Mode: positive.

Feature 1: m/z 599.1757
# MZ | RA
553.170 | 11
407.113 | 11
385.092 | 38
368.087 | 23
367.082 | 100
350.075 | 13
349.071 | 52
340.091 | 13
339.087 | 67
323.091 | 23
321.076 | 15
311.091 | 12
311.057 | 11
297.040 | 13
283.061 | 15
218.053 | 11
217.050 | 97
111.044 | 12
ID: C30H31O13+; most likely C30H30O13 as [M+H]+. No structure assigned. Retention 4.0 min.
Peak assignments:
- 553.170 C29H29O11+ (CH2O2 lost)
- 407.113 C23H19O7+ (C7H12O6 lost)
- 385.092 C20H17O8+
- 367.082 C20H15O7+
- 349.071 C20H13O6+
- 339.087 C19H15O6+
- 323.091 C19H15O5+
- 321.076 C19H13O5+
- 311.091 C18H15O5+
- 297.040 C16H9O6+
- 283.061 C16H11O5+
- 217.050 C12H9O4+
- 111.044 C6H7O2+

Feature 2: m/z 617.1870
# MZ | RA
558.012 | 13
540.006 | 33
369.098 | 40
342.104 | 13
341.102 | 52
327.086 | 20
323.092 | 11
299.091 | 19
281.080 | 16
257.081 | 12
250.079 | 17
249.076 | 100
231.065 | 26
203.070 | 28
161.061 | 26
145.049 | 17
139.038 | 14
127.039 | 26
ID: Ion formula probably C30H33O14+. This ion alone may not settle the call. Retention 4.0 min.
Peak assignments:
- 369.098 C20H17O7+
- 341.102 C19H17O6+
- 327.086 C18H15O6+
- 323.092 C19H15O5+
- 299.091 C17H15O5+
- 281.080 C17H13O4+
- 257.081 C15H13O4+
- 249.076 C13H13O5+
- 231.065 C13H11O4+
- 203.070 C12H11O3+
- 161.061 C10H9O2+
- 145.049 C6H9O4+
- 139.038 C7H7O3+
- 127.039 C6H7O3+

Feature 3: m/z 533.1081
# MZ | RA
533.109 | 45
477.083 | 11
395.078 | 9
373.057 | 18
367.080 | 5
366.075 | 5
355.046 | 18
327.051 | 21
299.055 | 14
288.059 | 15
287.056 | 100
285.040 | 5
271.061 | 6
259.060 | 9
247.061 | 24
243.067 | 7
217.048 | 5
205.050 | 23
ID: Ion formula probably C28H21O11+. Retention 4.0 min.
Peak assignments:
- 533.109 precursor
- 477.083 C25H17O10+ (C3H4O lost)
- 395.078 C21H15O8+ (C7H6O3 lost)
- 373.057 C18H13O9+ (C10H8O2 lost)
- 367.080 C20H15O7+ (C8H6O4 lost)
- 355.046 C18H11O8+ (C10H10O3 lost)
- 327.051 C17H11O7+
- 299.055 C16H11O6+
- 287.056 C15H11O6+
- 285.040 C15H9O6+
- 271.061 C15H11O5+
- 259.060 C14H11O5+
- 247.061 C13H11O5+
- 243.067 C14H11O4+
- 217.048 C12H9O4+
- 205.050 C11H9O4+

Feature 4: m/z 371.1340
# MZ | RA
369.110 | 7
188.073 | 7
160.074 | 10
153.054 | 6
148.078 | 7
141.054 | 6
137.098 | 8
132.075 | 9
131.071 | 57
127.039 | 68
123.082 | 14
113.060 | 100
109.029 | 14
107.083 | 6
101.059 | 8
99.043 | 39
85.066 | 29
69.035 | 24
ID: Ion formula probably C17H23O9+. Retention 4.0 min.
Peak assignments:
- 153.054 C8H9O3+
- 141.054 C7H9O3+
- 131.071 C6H11O3+
- 127.039 C6H7O3+
- 113.060 C6H9O2+
- 109.029 C6H5O2+
- 101.059 C5H9O2+
- 99.043 C5H7O2+
- 85.066 C5H9O+
- 69.035 C4H5O+

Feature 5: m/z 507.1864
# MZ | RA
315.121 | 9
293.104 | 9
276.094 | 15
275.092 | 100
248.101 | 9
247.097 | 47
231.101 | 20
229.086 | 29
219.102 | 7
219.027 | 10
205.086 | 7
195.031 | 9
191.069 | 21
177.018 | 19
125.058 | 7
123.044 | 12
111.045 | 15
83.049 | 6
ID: C25H31O11+; most likely C25H30O11 as [M+H]+. No structure assigned. Retention 4.0 min.
Peak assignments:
- 315.121 C18H19O5+ (C7H12O6 lost)
- 275.092 C15H15O5+
- 247.097 C14H15O4+
- 231.101 C14H15O3+
- 229.086 C14H13O3+
- 219.102 C13H15O3+
- 219.027 C11H7O5+
- 205.086 C12H13O3+
- 191.069 C11H11O3+
- 177.018 C9H5O4+
- 111.045 C6H7O2+
- 83.049 C5H7O+

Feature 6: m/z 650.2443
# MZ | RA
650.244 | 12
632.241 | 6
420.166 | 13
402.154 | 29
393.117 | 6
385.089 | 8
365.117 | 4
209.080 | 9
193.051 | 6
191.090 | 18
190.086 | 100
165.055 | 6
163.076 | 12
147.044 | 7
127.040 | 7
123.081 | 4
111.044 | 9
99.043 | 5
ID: Formula candidates: C31H40NO14+ (score 0.34, explains 96%). Retention 4.1 min.

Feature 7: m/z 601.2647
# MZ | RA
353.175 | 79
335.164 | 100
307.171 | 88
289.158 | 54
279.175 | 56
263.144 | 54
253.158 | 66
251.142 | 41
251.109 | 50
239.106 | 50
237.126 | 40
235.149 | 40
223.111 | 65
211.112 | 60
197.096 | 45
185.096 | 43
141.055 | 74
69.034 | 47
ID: Low-mass fragments fit 69.034 C4H5O+. Formula candidates: C33H37N4O7+ (score 0.12, explains 100%). Retention 4.1 min.

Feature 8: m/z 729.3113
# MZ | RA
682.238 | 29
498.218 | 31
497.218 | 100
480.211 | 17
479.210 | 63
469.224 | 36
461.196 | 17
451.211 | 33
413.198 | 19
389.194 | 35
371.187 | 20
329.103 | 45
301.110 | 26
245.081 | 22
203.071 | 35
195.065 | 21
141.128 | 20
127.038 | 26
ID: Formula candidates: C39H45N4O10+ (score 0.33, explains 95%). Retention 4.1 min.

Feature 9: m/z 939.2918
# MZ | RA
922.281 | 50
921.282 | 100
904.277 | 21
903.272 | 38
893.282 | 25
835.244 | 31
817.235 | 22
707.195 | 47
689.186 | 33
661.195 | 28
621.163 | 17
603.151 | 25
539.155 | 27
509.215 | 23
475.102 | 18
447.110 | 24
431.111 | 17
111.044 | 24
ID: Losses from the precursor: H2O to 921.282, 2 H2O to 903.272, CH2O2 to 893.282. Retention 4.2 min.

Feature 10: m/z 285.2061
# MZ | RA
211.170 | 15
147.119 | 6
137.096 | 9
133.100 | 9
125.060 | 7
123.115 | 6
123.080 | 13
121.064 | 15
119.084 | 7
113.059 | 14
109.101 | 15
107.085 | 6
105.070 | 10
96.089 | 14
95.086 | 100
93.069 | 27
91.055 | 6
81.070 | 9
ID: C16H29O4+; most likely C16H28O4 as [M+H]+. No structure assigned. Retention 4.2 min.
Peak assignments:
- 211.170 C13H23O2+ (C3H6O2 lost)
- 137.096 C9H13O+ (C7H16O3 lost)
- 133.100 C10H13+ (C6H16O4 lost)
- 125.060 C7H9O2+ (C9H20O2 lost)
- 121.064 C8H9O+ (C8H20O3 lost)
- 119.084 C9H11+ (C7H18O4 lost)
- 113.059 C6H9O2+ (C10H20O2 lost)
- 109.101 C8H13+ (C8H16O4 lost)
- 107.085 C8H11+ (C8H18O4 lost)
- 105.070 C8H9+ (C8H20O4 lost)
- 95.086 C7H11+ (C9H18O4 lost)
- 93.069 C7H9+ (C9H20O4 lost)
- 91.055 C7H7+ (C9H22O4 lost)
- 81.070 C6H9+

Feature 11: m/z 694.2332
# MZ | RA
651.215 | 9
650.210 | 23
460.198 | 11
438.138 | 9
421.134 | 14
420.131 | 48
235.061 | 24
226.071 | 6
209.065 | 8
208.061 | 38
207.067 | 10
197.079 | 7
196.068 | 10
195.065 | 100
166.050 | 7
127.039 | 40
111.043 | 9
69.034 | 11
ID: Formula candidates: C32H40NO16+ (score 0.36, explains 93%). Retention 4.2 min.

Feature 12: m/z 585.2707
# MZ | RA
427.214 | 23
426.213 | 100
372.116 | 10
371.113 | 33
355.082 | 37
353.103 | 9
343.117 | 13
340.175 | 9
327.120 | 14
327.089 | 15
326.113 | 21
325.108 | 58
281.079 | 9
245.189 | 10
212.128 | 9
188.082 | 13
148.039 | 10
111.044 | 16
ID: Not annotated. Retention 4.2 min.

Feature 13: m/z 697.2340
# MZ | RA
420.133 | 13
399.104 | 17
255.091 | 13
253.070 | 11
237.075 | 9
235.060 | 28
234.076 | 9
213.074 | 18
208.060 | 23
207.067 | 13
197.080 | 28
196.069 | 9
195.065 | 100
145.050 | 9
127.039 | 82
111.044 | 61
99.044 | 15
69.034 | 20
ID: Ion formula probably C32H41O17+. Retention 4.3 min.
Peak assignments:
- 399.104 C21H19O8+
- 253.070 C12H13O6+
- 237.075 C12H13O5+
- 235.060 C12H11O5+
- 213.074 C10H13O5+
- 197.080 C10H13O4+
- 195.065 C10H11O4+
- 145.050 C6H9O4+
- 127.039 C6H7O3+
- 111.044 C6H7O2+
- 99.044 C5H7O2+
- 69.034 C4H5O+

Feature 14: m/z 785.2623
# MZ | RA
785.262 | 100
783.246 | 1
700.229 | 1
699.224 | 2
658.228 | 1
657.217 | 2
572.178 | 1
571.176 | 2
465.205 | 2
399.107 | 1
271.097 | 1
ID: Ion formula probably C37H46NaO17+. Retention 4.3 min.
Peak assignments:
- 785.262 precursor
- 271.097 C16H15O4+

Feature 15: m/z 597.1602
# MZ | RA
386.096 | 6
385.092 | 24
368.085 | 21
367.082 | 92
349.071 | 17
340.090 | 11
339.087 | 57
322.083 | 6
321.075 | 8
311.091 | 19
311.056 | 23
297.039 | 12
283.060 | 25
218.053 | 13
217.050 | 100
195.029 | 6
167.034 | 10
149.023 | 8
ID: Ion formula probably C30H29O13+. Retention 4.3 min.
Peak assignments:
- 385.092 C20H17O8+
- 367.082 C20H15O7+
- 349.071 C20H13O6+
- 339.087 C19H15O6+
- 321.075 C19H13O5+
- 311.091 C18H15O5+
- 311.056 C17H11O6+
- 297.039 C16H9O6+
- 283.060 C16H11O5+
- 217.050 C12H9O4+
- 195.029 C9H7O5+
- 167.034 C8H7O4+
- 149.023 C8H5O3+

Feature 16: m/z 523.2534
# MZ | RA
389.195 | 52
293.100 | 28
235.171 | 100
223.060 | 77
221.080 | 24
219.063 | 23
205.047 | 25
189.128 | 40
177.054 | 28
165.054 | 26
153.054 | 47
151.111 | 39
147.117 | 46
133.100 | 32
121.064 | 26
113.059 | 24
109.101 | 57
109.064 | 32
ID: Ion formula probably C27H39O10+. Retention 4.3 min.
Peak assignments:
- 389.195 C22H29O6+ (C5H10O4 lost)
- 293.100 C15H17O6+
- 235.171 C15H23O2+
- 223.060 C11H11O5+
- 221.080 C12H13O4+
- 219.063 C12H11O4+
- 205.047 C11H9O4+
- 189.128 C13H17O+
- 177.054 C10H9O3+
- 165.054 C9H9O3+
- 153.054 C8H9O3+
- 151.111 C10H15O+
- 147.117 C11H15+
- 133.100 C10H13+
- 121.064 C8H9O+
- 113.059 C6H9O2+
- 109.101 C8H13+
- 109.064 C7H9O+

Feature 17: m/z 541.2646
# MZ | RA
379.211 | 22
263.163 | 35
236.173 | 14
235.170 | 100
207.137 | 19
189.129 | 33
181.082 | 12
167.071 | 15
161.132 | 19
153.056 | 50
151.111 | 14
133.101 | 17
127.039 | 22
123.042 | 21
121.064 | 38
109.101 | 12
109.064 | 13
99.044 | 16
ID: Ion formula probably C27H41O11+. Retention 4.3 min.
Peak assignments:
- 379.211 C21H31O6+ (C6H10O5 lost)
- 263.163 C16H23O3+
- 235.170 C15H23O2+
- 207.137 C13H19O2+
- 167.071 C9H11O3+
- 161.132 C12H17+
- 151.111 C10H15O+
- 133.101 C10H13+
- 127.039 C6H7O3+
- 121.064 C8H9O+
- 109.101 C8H13+
- 109.064 C7H9O+
- 99.044 C5H7O2+

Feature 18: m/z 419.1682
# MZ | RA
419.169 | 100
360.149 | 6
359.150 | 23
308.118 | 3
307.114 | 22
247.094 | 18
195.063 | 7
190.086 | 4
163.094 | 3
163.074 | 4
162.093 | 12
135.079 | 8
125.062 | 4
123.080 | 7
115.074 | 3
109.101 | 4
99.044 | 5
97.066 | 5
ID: Ion formula probably C20H28NaO8+. Retention 4.3 min.
Peak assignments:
- 419.169 precursor
- 359.150 C20H23O6+ (H5NaO2 lost)
- 247.094 C12H16NaO4+ (C8H12O4 lost)
- 195.063 C8H12NaO4+
- 135.079 C9H11O+
- 115.074 C6H11O2+
- 109.101 C8H13+
- 99.044 C5H7O2+
- 97.066 C6H9O+

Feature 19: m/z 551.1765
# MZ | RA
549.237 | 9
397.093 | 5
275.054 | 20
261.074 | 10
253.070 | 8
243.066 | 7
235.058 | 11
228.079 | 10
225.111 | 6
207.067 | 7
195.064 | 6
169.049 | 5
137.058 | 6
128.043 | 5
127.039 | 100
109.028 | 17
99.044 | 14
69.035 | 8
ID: Ion formula probably C26H31O13+. Retention 4.3 min.
Peak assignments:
- 275.054 C14H11O6+
- 261.074 C14H13O5+
- 253.070 C12H13O6+
- 243.066 C14H11O4+
- 235.058 C12H11O5+
- 225.111 C12H17O4+
- 195.064 C10H11O4+
- 169.049 C8H9O4+
- 127.039 C6H7O3+
- 109.028 C6H5O2+
- 99.044 C5H7O2+
- 69.035 C4H5O+

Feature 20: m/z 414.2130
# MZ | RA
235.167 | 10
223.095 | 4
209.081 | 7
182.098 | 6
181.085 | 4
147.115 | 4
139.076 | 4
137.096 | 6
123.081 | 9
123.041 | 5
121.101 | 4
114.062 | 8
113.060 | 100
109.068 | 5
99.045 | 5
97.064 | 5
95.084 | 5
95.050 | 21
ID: Low-mass fragments fit 99.045 C5H7O2+, 95.050 C6H7O+. Retention 4.4 min.

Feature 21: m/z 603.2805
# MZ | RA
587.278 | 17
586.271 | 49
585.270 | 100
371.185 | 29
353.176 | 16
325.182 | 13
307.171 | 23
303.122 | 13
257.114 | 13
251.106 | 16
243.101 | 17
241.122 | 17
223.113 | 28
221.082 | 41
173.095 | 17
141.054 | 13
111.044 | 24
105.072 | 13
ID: Ion formula probably C32H43O11+. Retention 4.4 min.
Peak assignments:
- 585.270 C32H41O10+ (H2O lost)
- 371.185 C22H27O5+
- 353.176 C22H25O4+
- 325.182 C14H29O8+
- 307.171 C21H23O2+
- 303.122 C17H19O5+
- 251.106 C17H15O2+
- 243.101 C15H15O3+
- 241.122 C16H17O2+
- 223.113 C16H15O+
- 221.082 C12H13O4+
- 173.095 C12H13O+
- 141.054 C7H9O3+
- 111.044 C6H7O2+

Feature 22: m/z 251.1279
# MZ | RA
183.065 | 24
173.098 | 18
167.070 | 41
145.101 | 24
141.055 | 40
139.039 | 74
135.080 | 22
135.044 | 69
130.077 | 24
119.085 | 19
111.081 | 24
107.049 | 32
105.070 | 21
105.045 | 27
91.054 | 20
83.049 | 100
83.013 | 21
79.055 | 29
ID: C14H19O4+; most likely C14H18O4 as [M+H]+. No structure assigned. Class: Pyrans. Retention 4.4 min.
Peak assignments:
- 183.065 C9H11O4+ (C5H8 lost)
- 167.070 C9H11O3+ (C5H8O lost)
- 145.101 C11H13+ (C3H6O4 lost)
- 141.055 C7H9O3+ (C7H10O lost)
- 139.039 C7H7O3+ (C7H12O lost)
- 135.080 C9H11O+ (C5H8O3 lost)
- 135.044 C8H7O2+ (C6H12O2 lost)
- 119.085 C9H11+ (C5H8O4 lost)
- 111.081 C7H11O+ (C7H8O3 lost)
- 107.049 C7H7O+ (C7H12O3 lost)
- 105.070 C8H9+ (C6H10O4 lost)
- 91.054 C7H7+ (C7H12O4 lost)
- 83.049 C5H7O+ (C9H12O3 lost)
- 83.013 C4H3O2+ (C10H16O2 lost)
- 79.055 C6H7+ (C8H12O4 lost)
Structure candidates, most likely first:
- CC=C(C)C1OC1(C)c1cc(OC)c(C)c(=O)o1 as [M+H]+ (in silico) 0.08
- COc1cc(C(C)(O)C=C(C)C(C)O)oc(=O)c1C as [M+H-H2O]+ 0.04
- other 0.88

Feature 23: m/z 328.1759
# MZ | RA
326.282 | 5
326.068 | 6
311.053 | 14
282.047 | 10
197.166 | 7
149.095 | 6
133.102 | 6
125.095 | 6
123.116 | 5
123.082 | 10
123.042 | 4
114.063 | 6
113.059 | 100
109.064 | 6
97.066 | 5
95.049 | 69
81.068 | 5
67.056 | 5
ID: Ion formula probably C16H26NO6+. Retention 4.5 min.
Peak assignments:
- 149.095 C10H13O+ (C6H13NO5 lost)
- 133.102 C10H13+ (C6H13NO6 lost)
- 125.095 C8H13O+
- 123.116 C9H15+
- 113.059 C6H9O2+
- 109.064 C7H9O+
- 95.049 C6H7O+
Structure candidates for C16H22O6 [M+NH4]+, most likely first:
- 14-deoxymacrosphelide C, CC1CC=CC(=O)OC(C)CC(=O)OC(C)CC=CC(=O)O1 0.14
- other 0.86

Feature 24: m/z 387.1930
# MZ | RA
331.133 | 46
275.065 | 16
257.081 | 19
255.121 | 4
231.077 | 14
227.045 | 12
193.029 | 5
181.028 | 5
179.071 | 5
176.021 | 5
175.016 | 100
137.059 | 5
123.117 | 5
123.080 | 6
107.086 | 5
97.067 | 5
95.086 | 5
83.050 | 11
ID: Ion formula probably C19H32O6P+. Retention 4.5 min.
Peak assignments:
- 275.065 C11H16O6P+ (C8H16 lost)
- 231.077 C10H16O4P+ (C9H16O2 lost)
- 227.045 C10H12O4P+ (C9H20O2 lost)
- 175.016 C6H8O4P+
- 137.059 C8H9O2+
- 123.117 C9H15+
- 107.086 C8H11+
- 95.086 C7H11+
- 83.050 C5H7O+
Structure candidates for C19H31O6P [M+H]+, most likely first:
- CC(C)(C)c1ccc(OP2(=O)OCC(CO)(CO)CO2)c(C(C)(C)C)c1 (in silico) 0.18
- other 0.82

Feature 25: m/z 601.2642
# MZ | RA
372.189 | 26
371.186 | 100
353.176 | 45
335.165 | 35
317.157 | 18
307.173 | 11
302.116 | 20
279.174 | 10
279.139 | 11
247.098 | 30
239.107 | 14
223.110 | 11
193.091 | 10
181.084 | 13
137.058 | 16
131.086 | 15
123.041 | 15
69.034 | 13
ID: Ion formula probably C32H41O11+. Retention 4.5 min.
Peak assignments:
- 371.186 C22H27O5+
- 353.176 C22H25O4+
- 335.165 C22H23O3+
- 317.157 C15H25O7+
- 307.173 C14H27O7+
- 279.174 C20H23O+
- 279.139 C19H19O2+
- 239.107 C16H15O2+
- 223.110 C16H15O+
- 181.084 C10H13O3+
- 137.058 C8H9O2+
- 131.086 C10H11+
- 69.034 C4H5O+

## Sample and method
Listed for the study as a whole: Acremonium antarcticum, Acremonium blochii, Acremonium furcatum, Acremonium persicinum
Acquired on: impact HD
Preparation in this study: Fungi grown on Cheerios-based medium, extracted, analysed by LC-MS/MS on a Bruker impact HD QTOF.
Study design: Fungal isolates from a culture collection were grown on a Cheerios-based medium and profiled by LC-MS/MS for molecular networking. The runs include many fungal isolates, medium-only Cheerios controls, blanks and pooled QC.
Method: LC-MS/MS, Bruker impact HD
Medium: Cheerios-based medium
Data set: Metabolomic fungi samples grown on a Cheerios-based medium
Keywords: Metabolomic, fungi, Microbes, Cheerios
